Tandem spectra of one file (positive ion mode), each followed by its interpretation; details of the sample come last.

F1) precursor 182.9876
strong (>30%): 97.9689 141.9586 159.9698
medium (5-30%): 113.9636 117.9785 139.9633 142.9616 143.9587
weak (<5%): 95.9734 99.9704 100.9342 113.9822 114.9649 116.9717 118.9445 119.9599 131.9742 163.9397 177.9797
Likely inorganic or metal-containing ion. Retention 599 s.

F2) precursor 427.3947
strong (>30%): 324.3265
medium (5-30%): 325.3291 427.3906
Tentatively carboxymethyl-dimethyl-[3-(octadecanoylamino)propyl]azanium, CCCCCCCCCCCCCCCCCC(=O)NCCC[N+](C)(C)CC(=O)[O-] or a related isomer (C25H50N2O3, [M+H]+). Retention 380 s.
Fragment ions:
427.3906 = C25H51N2O3+ precursor
324.3265 = C21H42NO+
Ranked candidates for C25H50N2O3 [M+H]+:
carboxymethyl-dimethyl-[3-(octadecanoylamino)propyl]azanium, CCCCCCCCCCCCCCCCCC(=O)NCCC[N+](C)(C)CC(=O)[O-] 69%
CC(C)CCCCCCCCCCCCCCC(=O)NCCC[N+](C)(C)CC(=O)[O-] 6%
none of these 25%

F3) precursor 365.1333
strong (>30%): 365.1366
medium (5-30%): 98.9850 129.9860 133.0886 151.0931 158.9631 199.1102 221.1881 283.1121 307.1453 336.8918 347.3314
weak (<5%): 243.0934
Ion formula probably C20H22NaO5+. This scan alone may not settle the call. Retention 564 s.

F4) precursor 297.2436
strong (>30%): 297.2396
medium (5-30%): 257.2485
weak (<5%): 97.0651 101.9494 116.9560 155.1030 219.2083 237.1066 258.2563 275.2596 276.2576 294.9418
Ion formula probably C18H33O3+. This scan alone may not settle the call. Retention 399 s.

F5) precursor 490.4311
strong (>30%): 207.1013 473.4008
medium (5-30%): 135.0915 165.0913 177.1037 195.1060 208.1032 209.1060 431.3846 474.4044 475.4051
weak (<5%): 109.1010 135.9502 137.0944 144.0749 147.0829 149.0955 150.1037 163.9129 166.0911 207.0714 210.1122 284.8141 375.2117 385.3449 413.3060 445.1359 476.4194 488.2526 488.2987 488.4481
Likely alpha-TOCHOPHERYL ACETATE, CC(=O)Oc1c(C)c(C)c2c(c1C)CCC(C)(CCCC(C)CCCC(C)CCCC(C)C)O2 or a close isomer (C31H52O3, [M+NH4]+). Class: Prenol lipids. Retention 554 s.
Fragment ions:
473.4008 = C31H53O3+ (loss of NH3)
431.3846 = C29H51O2+ (loss of C2H5NO)
207.1013 = C12H15O3+
165.0913 = C10H13O2+
149.0955 = C10H13O+
137.0944 = C9H13O+
109.1010 = C8H13+
Ranked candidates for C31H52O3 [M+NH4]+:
alpha-TOCHOPHERYL ACETATE, CC(=O)Oc1c(C)c(C)c2c(c1C)CCC(C)(CCCC(C)CCCC(C)CCCC(C)C)O2 76%
none of these 24%

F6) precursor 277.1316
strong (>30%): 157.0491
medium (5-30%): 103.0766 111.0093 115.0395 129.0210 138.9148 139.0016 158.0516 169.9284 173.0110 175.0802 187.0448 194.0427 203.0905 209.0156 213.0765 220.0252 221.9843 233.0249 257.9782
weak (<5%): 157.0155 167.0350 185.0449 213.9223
Likely Triethyl citrate, CCOC(=O)CC(O)(CC(=O)OCC)C(=O)OCC (C12H20O7, [M+H]+). Class: Carboxylic acids and derivatives. Retention 225 s.
Fragment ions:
213.0765 = C10H13O5+ (loss of C2H8O2)
203.0905 = C9H15O5+ (loss of C3H6O2)
157.0491 = C7H9O4+
115.0395 = C5H7O3+
103.0766 = C5H11O2+
Ranked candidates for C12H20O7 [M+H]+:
Triethyl citrate, CCOC(=O)CC(O)(CC(=O)OCC)C(=O)OCC 71%
triethyl 1-hydroxypropane-1,2,3-tricarboxylate, CCOC(=O)CC(C(=O)OCC)C(O)C(=O)OCC 3%
none of these 26%

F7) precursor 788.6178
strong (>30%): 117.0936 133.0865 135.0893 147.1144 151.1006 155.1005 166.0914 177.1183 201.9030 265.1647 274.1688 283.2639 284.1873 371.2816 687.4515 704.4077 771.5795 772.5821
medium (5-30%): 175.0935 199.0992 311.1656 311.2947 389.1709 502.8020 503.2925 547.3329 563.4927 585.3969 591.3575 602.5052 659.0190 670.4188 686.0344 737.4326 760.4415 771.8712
A weak lead: PC 36:1, C44H86NO8P, [M+H]+. This scan alone may not settle the call. Retention 470 s.
Fragment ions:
772.5821 = C43H83NO8P+ (loss of CH4)
771.5795 = C44H84O8P+ (loss of NH3)
547.3329 = C28H52O8P+
311.2947 = C20H39O2+
283.2639 = C18H35O2+
175.0935 = C8H15O4+
147.1144 = C11H15+

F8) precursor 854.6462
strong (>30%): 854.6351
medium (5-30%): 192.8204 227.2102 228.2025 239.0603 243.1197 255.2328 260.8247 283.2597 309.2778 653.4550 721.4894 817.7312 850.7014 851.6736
Ion formula probably C52H88NO8+. This ion alone may not settle the call. Retention 546 s.

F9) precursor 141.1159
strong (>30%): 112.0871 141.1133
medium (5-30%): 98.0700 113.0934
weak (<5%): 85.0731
Tentatively Methenamine, C1N2CN3CN1CN(C2)C3 (C6H12N4, [M+H]+). Retention 593 s.
Fragment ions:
141.1133 = C6H13N4+ precursor
112.0871 = C5H10N3+ (loss of CH3N)
98.0700 = C4H8N3+ (loss of C2H5N)
Ranked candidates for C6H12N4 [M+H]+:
Methenamine, C1N2CN3CN1CN(C2)C3 61%
1,3,5-triazatricyclo[3.3.1.03,7]nonan-7-amine, NC12CN3CN(CN1C3)C2 7%
1,3,5,7-tetrazatricyclo[5.1.1.13,5]decane, C1N2CN1CN1CN(C1)C2 4%
none of these 28%

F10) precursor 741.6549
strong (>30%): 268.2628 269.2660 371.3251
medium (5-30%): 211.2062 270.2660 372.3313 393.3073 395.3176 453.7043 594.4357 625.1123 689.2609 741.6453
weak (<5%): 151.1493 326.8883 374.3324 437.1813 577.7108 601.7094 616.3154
Ion formula probably C42H85N4O6+. Retention 310 s.
Fragment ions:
741.6453 = C42H85N4O6+ precursor
374.3324 = C20H44N3O3+
268.2628 = C17H34NO+
211.2062 = C14H27O+
Ranked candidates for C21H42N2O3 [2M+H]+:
Myristamidopropyl betaine, CCCCCCCCCCCCCC(=O)NCCC[N+](C)(C)CC(=O)[O-] 30%
none of these 70%

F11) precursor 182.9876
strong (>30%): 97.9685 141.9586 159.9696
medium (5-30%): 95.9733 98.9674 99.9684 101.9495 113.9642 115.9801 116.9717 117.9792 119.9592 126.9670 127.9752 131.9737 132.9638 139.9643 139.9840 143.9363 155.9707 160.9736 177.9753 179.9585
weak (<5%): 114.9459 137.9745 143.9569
Likely inorganic or metal-containing ion. Retention 598 s.

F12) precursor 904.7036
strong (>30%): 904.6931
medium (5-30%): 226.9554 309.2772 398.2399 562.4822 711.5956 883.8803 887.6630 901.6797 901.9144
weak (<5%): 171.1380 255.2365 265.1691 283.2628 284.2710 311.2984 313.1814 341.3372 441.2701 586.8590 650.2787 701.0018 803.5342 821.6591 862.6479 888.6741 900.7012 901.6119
Ion formula probably C50H99NO10P+. Retention 503 s.
Fragment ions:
904.6931 = C50H99NO10P+ precursor
887.6630 = C50H96O10P+ (loss of NH3)
862.6479 = C47H93NO10P+ (loss of C3H6)
821.6591 = C46H94O9P+ (loss of C4H5NO)
562.4822 = C35H64NO4+
341.3372 = C22H45O2+
309.2772 = C20H37O2+
283.2628 = C18H35O2+
226.9554 = C4H4O9P+
171.1380 = C10H19O2+

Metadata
Species: Homo sapiens
Acquired on: maXis
This injection: material: skin swab
Study: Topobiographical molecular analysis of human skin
